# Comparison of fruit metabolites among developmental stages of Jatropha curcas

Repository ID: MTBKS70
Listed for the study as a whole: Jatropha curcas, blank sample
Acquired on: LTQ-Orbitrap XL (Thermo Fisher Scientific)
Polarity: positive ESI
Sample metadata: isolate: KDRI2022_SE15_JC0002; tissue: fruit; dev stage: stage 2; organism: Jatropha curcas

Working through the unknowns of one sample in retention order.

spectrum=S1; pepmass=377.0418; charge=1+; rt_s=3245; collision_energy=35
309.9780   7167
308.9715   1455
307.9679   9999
Reads as inorganic or metal-containing ion. This scan alone may not settle the call. Estimated probability 0.78.

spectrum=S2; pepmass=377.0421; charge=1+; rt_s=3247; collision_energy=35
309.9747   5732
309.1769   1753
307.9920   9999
Reads as inorganic or metal-containing ion. This scan alone may not settle the call. Estimated probability 0.78.

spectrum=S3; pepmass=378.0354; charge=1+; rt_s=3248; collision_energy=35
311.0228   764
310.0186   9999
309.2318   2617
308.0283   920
Reads as inorganic or metal-containing ion. This scan alone may not settle the call. Estimated probability 0.78.

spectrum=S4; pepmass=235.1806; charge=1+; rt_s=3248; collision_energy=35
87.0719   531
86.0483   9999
Ion formula probably C14H23N2O+. Estimated probability 0.66.

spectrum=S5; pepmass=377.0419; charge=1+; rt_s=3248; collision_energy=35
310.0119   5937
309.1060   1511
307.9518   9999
Reads as inorganic or metal-containing ion. This scan alone may not settle the call. Estimated probability 0.78.

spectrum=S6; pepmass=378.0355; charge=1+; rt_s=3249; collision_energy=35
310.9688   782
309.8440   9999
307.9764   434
Reads as inorganic or metal-containing ion. This scan alone may not settle the call. Estimated probability 0.78.

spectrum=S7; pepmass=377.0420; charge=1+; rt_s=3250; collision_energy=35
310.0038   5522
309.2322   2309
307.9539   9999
Reads as inorganic or metal-containing ion. This scan alone may not settle the call. Estimated probability 0.78.

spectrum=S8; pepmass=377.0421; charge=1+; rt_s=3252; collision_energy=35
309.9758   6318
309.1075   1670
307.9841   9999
Reads as inorganic or metal-containing ion. This scan alone may not settle the call. Estimated probability 0.78.

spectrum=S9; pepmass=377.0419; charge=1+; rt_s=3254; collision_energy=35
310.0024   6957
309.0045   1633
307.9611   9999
Reads as inorganic or metal-containing ion. This scan alone may not settle the call. Estimated probability 0.78.

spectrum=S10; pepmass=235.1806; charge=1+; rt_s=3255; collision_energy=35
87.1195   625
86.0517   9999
Ion formula probably C14H23N2O+. Much of the strong signal is not assigned to this ion.

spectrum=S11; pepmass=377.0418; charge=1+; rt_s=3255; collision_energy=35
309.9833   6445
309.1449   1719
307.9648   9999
Reads as inorganic or metal-containing ion. This scan alone may not settle the call. Estimated probability 0.78.

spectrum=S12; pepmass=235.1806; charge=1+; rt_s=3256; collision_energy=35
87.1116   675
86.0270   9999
Ion formula probably C14H23N2O+. Much of the strong signal is not assigned to this ion.

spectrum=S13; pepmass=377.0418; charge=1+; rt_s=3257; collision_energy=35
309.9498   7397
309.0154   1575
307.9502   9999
Reads as inorganic or metal-containing ion. This scan alone may not settle the call. Estimated probability 0.78.

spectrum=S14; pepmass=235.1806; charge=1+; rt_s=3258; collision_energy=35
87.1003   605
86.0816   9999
Ion formula probably C14H23N2O+. Much of the strong signal is not assigned to this ion.

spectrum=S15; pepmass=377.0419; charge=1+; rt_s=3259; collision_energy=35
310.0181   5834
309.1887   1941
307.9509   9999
Reads as inorganic or metal-containing ion. This scan alone may not settle the call. Estimated probability 0.78.

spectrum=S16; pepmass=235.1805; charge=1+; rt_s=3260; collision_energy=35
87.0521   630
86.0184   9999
Ion formula probably C14H23N2O+. Much of the strong signal is not assigned to this ion.

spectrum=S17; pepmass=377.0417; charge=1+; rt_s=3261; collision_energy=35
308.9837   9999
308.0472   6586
Reads as inorganic or metal-containing ion. This scan alone may not settle the call. Estimated probability 0.78.

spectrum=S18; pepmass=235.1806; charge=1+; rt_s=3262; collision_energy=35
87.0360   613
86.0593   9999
Ion formula probably C14H23N2O+. This scan alone may not settle the call. Estimated probability 0.84.
Peak assignments: 86.0593 C4H8NO+ (loss of C10H15N)

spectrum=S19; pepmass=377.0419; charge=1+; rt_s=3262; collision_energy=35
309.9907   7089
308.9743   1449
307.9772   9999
Reads as inorganic or metal-containing ion. This scan alone may not settle the call. Estimated probability 0.78.

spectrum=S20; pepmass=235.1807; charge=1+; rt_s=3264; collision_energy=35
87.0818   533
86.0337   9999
Ion formula probably C14H23N2O+. This scan alone may not settle the call. Much of the strong signal is not assigned to this ion.

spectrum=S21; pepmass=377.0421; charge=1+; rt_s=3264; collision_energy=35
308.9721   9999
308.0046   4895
Reads as inorganic or metal-containing ion. This scan alone may not settle the call. Estimated probability 0.78.

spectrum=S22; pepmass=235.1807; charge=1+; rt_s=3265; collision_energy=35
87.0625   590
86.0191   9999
Ion formula probably C14H23N2O+. This scan alone may not settle the call. Much of the strong signal is not assigned to this ion.

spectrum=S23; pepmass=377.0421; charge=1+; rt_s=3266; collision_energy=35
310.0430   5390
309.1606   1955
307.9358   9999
Reads as inorganic or metal-containing ion. This scan alone may not settle the call. Estimated probability 0.78.

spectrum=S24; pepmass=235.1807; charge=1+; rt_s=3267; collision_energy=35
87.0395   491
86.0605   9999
Ion formula probably C14H23N2O+. This scan alone may not settle the call. Estimated probability 0.84.
Peak assignments: 86.0605 C4H8NO+ (loss of C10H15N)

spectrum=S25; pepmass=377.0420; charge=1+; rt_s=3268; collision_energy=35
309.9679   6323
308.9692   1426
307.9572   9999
Reads as inorganic or metal-containing ion. Estimated probability 0.80.

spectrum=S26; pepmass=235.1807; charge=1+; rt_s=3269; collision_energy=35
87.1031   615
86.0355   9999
Ion formula probably C14H23N2O+. This scan alone may not settle the call. Much of the strong signal is not assigned to this ion.

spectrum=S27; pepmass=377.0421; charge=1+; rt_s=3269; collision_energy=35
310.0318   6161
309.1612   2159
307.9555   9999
Reads as inorganic or metal-containing ion. This scan alone may not settle the call. Estimated probability 0.78.

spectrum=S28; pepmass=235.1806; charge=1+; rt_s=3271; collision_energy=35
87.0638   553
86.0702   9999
Ion formula probably C14H23N2O+. This scan alone may not settle the call. Much of the strong signal is not assigned to this ion.

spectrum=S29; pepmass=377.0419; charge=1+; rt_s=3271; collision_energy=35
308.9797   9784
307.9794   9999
Reads as inorganic or metal-containing ion. This scan alone may not settle the call. Estimated probability 0.78.
